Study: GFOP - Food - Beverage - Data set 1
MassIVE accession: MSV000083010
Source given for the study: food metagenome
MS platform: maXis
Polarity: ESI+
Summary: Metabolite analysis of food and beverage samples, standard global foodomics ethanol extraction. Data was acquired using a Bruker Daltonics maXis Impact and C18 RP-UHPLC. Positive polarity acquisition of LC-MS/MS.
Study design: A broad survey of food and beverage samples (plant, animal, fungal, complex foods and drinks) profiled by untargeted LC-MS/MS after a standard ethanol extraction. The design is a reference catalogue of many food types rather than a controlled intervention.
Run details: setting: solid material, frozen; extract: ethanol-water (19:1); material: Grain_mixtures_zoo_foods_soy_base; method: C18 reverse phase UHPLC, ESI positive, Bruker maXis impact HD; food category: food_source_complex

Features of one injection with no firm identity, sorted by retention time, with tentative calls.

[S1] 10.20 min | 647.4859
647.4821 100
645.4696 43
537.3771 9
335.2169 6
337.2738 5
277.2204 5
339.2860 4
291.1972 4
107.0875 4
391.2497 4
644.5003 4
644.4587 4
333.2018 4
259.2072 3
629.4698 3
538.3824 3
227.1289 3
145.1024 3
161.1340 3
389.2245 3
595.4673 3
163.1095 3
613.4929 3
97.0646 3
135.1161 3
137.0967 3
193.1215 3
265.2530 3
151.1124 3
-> Tentative composition C37H68NaO7+. A better scan would help confirm this.

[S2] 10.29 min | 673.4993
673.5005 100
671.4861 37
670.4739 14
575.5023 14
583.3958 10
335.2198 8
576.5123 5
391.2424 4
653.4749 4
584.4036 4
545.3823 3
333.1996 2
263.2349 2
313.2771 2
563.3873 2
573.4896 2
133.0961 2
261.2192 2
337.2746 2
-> Tentative composition C39H70NaO7+. A better scan would help confirm this.

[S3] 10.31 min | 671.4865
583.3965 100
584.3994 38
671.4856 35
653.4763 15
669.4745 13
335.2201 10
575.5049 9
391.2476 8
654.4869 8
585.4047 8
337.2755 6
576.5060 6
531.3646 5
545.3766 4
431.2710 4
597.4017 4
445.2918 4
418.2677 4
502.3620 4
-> Tentative composition C39H68NaO7+.
Annotated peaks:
- 391.2476: C23H35O5+
- 445.2918: C25H42NaO5+
- 531.3646: C30H52NaO6+
- 575.5049: C37H67O4+
- 583.3965: C34H56NaO6+
- 653.4763: C39H66NaO6+
- 671.4856: precursor

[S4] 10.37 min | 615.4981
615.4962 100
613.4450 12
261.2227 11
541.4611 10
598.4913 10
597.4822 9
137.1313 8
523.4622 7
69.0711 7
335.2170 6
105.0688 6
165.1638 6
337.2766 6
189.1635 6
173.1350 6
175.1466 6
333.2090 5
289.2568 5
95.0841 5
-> Tentative composition C39H67O5+.

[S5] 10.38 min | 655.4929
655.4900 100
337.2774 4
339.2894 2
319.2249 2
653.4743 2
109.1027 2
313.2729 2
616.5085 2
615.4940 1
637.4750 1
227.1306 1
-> Tentative composition C39H68NaO6+. A better scan would help confirm this.

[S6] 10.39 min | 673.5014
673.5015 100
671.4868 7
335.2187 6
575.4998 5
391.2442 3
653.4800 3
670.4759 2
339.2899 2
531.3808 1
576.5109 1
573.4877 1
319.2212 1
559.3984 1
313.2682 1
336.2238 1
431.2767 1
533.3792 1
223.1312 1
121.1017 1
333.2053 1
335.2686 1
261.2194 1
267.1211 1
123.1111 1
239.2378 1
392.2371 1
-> Tentative composition C39H70NaO7+. This ion alone may not settle the call. Confidence 0.70.
Annotated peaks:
- 121.1017: C9H13+
- 223.1312: C11H20NaO3+
- 261.2194: C16H30NaO+
- 333.2053: C20H29O4+
- 335.2187: C18H32NaO4+
- 339.2899: C21H39O3+
- 391.2442: C21H36NaO5+
- 431.2767: C24H40NaO5+
- 533.3792: C30H54NaO6+
- 559.3984: C32H56NaO6+
- 573.4877: C37H65O4+
- 575.4998: C35H68NaO4+
- 576.5109: C37H68O4+•
- 673.5015: precursor

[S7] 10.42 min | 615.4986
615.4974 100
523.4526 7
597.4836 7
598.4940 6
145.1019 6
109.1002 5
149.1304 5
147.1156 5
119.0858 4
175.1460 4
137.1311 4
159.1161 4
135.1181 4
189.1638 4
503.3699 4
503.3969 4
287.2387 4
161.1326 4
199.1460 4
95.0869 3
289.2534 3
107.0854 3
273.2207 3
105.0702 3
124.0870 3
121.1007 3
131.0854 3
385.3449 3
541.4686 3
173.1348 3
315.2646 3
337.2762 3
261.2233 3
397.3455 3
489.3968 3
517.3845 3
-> Composition C39H67O5+; not identified further.

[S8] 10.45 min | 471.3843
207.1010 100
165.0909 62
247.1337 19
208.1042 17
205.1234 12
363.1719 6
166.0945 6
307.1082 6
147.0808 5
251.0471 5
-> Formula candidates: C31H51O3+ (39% of fragment height). Top candidate: [M+H]+ of C31H50O3. Under C31H51O3+: fragments: 207.1010 C12H15O3+, 165.0909 C10H13O2+, 147.0808 C10H11O+.
